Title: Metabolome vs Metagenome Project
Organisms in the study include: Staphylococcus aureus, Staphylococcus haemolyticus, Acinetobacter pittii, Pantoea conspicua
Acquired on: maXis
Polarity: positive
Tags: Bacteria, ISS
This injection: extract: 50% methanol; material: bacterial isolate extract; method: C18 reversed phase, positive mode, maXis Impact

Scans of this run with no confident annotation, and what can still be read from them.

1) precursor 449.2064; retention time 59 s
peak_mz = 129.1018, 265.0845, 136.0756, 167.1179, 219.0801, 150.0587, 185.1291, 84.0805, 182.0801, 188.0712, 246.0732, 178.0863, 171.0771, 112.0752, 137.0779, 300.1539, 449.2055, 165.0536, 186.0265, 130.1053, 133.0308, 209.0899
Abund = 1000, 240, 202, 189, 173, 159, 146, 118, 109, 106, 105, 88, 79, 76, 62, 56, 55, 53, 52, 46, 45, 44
annotation = C6H13N2O+, C9H17N2O5S+ (C9H16N2O2 lost), C8H10NO+, C9H15N2O+, -, C5H12NO2S+, C9H17N2O2+, C5H10N+, C9H12NO3+, C11H10NO2+, -, C10H12NO2+, C7H11N2O3+, C6H10NO+, -, -, C18H33N4O7S+ precursor, C9H9O3+, -, -, C5H9O2S+, -
Annotation: Ion C18H33N4O7S+, likely [M+H]+ of C18H32N4O7S; structure open.

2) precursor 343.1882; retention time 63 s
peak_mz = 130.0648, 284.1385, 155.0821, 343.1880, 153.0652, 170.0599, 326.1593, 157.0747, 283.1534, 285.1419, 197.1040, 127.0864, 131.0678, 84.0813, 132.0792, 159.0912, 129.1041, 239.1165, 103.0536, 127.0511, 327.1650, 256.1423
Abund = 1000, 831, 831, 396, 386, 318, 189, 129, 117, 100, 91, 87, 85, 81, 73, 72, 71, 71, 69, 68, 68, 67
annotation = C9H8N+, C16H18N3O2+ (CH5N3 lost), C7H11N2O2+ (C10H12N4 lost), C17H23N6O2+ precursor, C7H9N2O2+ (C10H14N4 lost), C11H8NO+ (C6H15N5O lost), C17H20N5O2+ (NH3 lost), -, C16H19N4O+ (CH4N2O lost), -, C8H13N4O2+ (C9H10N2 lost), C6H11N2O+, -, C5H10N+, -, C10H11N2+ (C7H12N4O2 lost), -, -, C8H7+, -, -, -
Annotation: Tentatively NC(N)=NCCCC1NC(=O)C(Cc2c[nH]c3ccccc23)NC1=O or a related isomer (C17H22N6O2, [M+H]+). Class: Indoles and derivatives.
Ranked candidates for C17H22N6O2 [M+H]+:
  NC(N)=NCCCC1NC(=O)C(Cc2c[nH]c3ccccc23)NC1=O: 0.52
  none of these: 0.48

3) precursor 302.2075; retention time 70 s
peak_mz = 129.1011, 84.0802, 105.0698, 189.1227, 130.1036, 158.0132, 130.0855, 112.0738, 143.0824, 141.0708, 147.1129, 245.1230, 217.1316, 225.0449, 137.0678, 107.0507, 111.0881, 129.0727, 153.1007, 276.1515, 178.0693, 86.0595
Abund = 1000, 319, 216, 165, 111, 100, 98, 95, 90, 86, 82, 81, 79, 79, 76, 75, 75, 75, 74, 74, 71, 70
annotation = C6H13N2O+ (C8H15NO3 lost), C5H10N+, C8H9+ (C6H19N3O4 lost), C8H17N2O3+ (C6H11NO lost), -, -, C6H12NO2+ (C8H16N2O2 lost), -, -, -, C6H15N2O2+ (C8H13NO2 lost), -, -, -, -, -, -, -, -, -, -, C4H8NO+
Annotation: Ion C14H28N3O4+, likely [M+H]+ of C14H27N3O4; structure open. This scan alone may not settle the call.
Ranked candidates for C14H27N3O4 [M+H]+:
  CC(=O)NC(CC(C)C)C(=O)NC(CCCCN)C(=O)O: 0.14
  none of these: 0.86

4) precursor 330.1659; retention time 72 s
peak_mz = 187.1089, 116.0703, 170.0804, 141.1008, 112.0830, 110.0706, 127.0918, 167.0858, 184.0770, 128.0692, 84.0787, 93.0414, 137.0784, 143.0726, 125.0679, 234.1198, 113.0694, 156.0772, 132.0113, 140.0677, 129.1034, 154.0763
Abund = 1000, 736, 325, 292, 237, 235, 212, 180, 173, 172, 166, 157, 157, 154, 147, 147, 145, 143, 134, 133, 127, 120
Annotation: Best ion formula, uncertain: C14H24N3O6+. This scan alone may not settle the call.

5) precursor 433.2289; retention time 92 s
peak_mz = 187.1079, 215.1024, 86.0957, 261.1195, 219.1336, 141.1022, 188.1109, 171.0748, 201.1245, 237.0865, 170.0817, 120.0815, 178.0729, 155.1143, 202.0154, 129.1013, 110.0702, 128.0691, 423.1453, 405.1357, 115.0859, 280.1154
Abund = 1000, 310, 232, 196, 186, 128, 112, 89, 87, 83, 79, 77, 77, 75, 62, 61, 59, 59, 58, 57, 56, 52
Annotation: By mass alone: 170.0817 C8H12NO3+, 120.0815 C8H10N+, 115.0859 C5H11N2O+, 86.0957 C5H12N+. No confident formula. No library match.

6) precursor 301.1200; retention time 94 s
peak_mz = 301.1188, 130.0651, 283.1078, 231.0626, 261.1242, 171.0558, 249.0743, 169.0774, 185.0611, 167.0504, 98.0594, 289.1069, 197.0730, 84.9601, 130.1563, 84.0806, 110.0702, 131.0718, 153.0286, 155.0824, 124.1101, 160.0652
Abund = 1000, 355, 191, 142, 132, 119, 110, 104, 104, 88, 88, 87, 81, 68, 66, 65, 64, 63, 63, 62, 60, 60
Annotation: Losses from the precursor: H2O to 283.1078, C5H8O4 to 169.0774. By mass alone: 153.0286 C6H5N2O3+, 130.0651 C9H8N+, 84.0806 C5H10N+. No confident formula. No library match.

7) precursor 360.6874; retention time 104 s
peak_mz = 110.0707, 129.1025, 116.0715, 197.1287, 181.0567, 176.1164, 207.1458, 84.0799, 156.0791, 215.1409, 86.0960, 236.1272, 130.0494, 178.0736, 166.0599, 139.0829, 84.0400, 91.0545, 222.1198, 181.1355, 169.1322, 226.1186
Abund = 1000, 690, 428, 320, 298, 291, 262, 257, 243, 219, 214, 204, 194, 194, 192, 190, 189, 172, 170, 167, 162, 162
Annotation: By mass alone: 130.0494 C5H8NO3+, 129.1025 C6H13N2O+, 110.0707 C5H8N3+, 91.0545 C7H7+, 86.0960 C5H12N+, 84.0799 C5H10N+. No confident formula. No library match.

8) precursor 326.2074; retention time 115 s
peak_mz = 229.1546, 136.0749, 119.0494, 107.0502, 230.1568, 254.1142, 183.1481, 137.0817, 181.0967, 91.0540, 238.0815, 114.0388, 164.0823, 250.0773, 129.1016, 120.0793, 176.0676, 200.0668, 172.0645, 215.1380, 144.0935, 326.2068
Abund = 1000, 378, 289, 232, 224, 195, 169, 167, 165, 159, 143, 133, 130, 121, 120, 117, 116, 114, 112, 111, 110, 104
annotation = C11H21N2O3+ (C5H7NO lost), C8H10NO+ (C8H18N2O3 lost), C8H7O+, -, -, C11H16N3O4+ (C5H12 lost), C10H19N2O+ (C6H9NO3 lost), -, C9H13N2O2+ (C7H15NO2 lost), C7H7+, -, -, C8H10N3O+ (C8H18O3 lost), -, C6H13N2O+ (C10H15NO3 lost), -, -, C7H10N3O4+ (C9H18 lost), -, C10H19N2O3+ (C6H9NO lost), C11H12+•, C16H28N3O4+ precursor
Annotation: Best ion formula, uncertain: C16H28N3O4+.
Ranked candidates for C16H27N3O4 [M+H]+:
  CC(C)C(NC(=O)C1CCN(C(=O)C2CCCN2)CC1)C(=O)O: 0.21
  Pro-Ile-Pro, CCC(C)C(NC(=O)C1CCCN1)C(=O)N1CCCC1C(=O)O: 0.05
  Pro-Pro-Ile, CCC(C)C(NC(=O)C1CCCN1C(=O)C1CCCN1)C(=O)O: 0.04
  Pro-Leu-Pro, CC(C)CC(NC(=O)C1CCCN1)C(=O)N1CCCC1C(=O)O: 0.04
  none of these: 0.66

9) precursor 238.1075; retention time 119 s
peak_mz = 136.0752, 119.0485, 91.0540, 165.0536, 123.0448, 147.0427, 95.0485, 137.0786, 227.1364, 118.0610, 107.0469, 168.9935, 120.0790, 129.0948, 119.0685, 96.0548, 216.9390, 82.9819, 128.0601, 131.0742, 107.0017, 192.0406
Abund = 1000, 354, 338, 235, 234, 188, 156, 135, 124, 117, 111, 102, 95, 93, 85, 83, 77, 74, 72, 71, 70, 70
annotation = C8H10NO+ (C4H6O3 lost), C8H7O+ (C4H9NO3 lost), C7H7+ (C5H9NO4 lost), C9H9O3+ (C3H7NO lost), C7H7O2+ (C5H9NO2 lost), -, C6H7O+ (C6H9NO3 lost), -, -, -, -, -, -, -, -, -, -, -, -, -, -, -
Annotation: Tentatively 3-(4-hydroxyphenyl)-2-(propanoylamino)propanoic acid, CCC(=O)NC(Cc1ccc(O)cc1)C(=O)O or a related isomer (C12H15NO4, [M+H]+). Class: Carboxylic acids and derivatives.
Ranked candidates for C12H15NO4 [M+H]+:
  3-(4-hydroxyphenyl)-2-(propanoylamino)propanoic acid, CCC(=O)NC(Cc1ccc(O)cc1)C(=O)O: 0.22
  methyl (2S)-2-acetamido-3-(4-hydroxyphenyl)propanoate, COC(=O)C(Cc1ccc(O)cc1)NC(C)=O: 0.04
  none of these: 0.74

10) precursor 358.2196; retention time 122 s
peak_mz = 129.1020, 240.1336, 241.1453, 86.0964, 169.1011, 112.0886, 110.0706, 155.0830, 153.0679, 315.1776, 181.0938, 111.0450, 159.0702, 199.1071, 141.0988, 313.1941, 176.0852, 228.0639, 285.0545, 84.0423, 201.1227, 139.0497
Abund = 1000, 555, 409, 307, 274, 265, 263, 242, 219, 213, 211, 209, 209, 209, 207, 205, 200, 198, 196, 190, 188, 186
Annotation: By mass alone: 169.1011 C13H13+, 139.0497 C6H7N2O2+, 110.0706 C5H8N3+, 86.0964 C5H12N+. No confident formula. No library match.

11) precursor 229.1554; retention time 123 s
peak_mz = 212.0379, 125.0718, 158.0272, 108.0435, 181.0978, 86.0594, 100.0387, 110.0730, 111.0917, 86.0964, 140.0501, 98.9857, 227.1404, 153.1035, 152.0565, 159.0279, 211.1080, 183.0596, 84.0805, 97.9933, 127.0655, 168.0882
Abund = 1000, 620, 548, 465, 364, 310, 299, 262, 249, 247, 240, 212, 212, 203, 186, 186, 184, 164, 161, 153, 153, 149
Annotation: Best ion formula, uncertain: C11H21N2O3+. The call may need more than this one scan. Some main peaks are unassigned, so the spectrum may be mixed.

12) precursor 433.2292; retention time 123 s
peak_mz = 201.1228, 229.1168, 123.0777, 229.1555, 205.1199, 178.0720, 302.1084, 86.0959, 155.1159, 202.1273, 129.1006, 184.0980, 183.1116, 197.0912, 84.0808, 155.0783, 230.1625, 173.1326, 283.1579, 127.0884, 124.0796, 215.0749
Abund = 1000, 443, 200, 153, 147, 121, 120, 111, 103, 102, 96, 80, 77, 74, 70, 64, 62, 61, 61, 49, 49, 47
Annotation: By mass alone: 173.1326 C13H17+, 86.0959 C5H12N+, 84.0808 C5H10N+. No confident formula. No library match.

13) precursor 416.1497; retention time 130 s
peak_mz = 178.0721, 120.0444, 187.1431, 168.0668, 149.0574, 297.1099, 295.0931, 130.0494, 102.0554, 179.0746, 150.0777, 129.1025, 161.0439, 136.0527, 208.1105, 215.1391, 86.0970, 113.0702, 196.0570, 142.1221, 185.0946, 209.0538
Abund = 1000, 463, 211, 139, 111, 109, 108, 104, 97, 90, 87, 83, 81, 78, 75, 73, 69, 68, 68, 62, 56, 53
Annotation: By mass alone: 130.0494 C5H8NO3+, 129.1025 C6H13N2O+, 113.0702 C5H9N2O+, 102.0554 C4H8NO2+, 86.0970 C5H12N+. No confident formula. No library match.

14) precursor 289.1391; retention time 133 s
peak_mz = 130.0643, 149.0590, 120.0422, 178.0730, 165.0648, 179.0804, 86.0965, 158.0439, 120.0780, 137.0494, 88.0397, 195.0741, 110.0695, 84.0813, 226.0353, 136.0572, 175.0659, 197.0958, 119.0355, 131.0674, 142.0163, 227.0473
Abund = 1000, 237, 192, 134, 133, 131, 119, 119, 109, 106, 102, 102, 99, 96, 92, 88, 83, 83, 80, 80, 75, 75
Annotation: By mass alone: 88.0397 C3H6NO2+, 86.0965 C5H12N+, 84.0813 C5H10N+. Tentative formulas, best first: C12H21N2O6+ (score 0.30, explains 67%). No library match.

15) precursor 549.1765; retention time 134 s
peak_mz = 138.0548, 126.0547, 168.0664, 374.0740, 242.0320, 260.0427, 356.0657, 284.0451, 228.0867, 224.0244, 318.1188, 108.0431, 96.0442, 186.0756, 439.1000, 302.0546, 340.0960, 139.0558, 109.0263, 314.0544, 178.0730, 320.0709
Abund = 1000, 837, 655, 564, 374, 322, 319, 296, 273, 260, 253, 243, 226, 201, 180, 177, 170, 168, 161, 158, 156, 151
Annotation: By mass alone: 168.0664 C8H10NO3+. No confident formula. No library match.

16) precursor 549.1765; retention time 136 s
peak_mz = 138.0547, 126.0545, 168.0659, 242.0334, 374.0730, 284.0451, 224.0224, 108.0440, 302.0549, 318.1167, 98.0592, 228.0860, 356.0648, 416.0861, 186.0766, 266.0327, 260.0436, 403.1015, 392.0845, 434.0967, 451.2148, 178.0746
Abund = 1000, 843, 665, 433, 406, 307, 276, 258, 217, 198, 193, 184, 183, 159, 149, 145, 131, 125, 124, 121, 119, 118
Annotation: By mass alone: 168.0659 C8H10NO3+. No confident formula. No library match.

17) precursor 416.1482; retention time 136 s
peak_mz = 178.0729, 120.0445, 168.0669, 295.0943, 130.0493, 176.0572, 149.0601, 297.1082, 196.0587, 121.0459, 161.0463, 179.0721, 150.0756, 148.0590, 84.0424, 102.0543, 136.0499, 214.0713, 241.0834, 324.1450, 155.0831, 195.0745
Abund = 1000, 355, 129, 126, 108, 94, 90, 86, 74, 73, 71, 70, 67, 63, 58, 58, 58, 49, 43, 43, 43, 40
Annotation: By mass alone: 130.0493 C5H8NO3+, 102.0543 C4H8NO2+. No confident formula. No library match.

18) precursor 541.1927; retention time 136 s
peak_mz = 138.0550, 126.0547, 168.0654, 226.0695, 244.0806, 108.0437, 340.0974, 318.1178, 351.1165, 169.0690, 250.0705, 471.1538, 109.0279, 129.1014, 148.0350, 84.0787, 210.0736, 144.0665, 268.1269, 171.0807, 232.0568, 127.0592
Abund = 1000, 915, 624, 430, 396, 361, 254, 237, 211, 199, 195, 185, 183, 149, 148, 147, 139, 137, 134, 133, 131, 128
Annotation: By mass alone: 138.0550 C7H8NO2+. No confident formula. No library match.

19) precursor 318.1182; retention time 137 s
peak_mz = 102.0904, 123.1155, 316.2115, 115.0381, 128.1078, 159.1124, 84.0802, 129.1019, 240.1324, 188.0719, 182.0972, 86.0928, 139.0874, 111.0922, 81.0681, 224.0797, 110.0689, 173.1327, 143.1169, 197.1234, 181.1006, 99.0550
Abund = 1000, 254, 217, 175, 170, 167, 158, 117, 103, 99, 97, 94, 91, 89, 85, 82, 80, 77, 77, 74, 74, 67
annotation = C5H12NO+, -, -, C5H7O3+, C7H14NO+ (C6H6O7 lost), -, C5H10N+, -, -, -, -, -, -, -, -, -, -, -, -, -, -, -
Annotation: Best ion formula, uncertain: C13H20NO8+. Class: Carboxylic acids and derivatives.

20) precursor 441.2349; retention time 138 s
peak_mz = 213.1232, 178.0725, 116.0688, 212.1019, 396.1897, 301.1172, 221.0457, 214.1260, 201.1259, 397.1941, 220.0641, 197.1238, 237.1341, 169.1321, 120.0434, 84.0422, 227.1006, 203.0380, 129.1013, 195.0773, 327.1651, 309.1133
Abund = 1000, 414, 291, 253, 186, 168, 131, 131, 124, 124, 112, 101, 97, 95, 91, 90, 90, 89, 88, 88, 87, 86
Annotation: No confident formula. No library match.

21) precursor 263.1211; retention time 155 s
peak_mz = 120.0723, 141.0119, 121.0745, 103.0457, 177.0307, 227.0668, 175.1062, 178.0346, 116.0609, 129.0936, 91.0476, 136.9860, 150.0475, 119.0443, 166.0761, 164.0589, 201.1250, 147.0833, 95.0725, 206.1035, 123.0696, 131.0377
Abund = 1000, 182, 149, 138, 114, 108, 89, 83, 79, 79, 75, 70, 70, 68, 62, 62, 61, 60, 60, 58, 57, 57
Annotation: Tentative formulas, best first: C14H19N2OS+ (score 0.14, explains 35%). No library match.

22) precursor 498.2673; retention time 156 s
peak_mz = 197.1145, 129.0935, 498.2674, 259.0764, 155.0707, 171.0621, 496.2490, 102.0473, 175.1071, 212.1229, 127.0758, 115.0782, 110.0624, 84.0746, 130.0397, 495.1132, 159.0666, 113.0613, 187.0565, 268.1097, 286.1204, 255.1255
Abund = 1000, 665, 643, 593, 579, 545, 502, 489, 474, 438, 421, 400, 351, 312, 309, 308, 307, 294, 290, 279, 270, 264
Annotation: By mass alone: 155.0707 C8H11O3+, 127.0758 C7H11O2+. No confident formula. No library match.
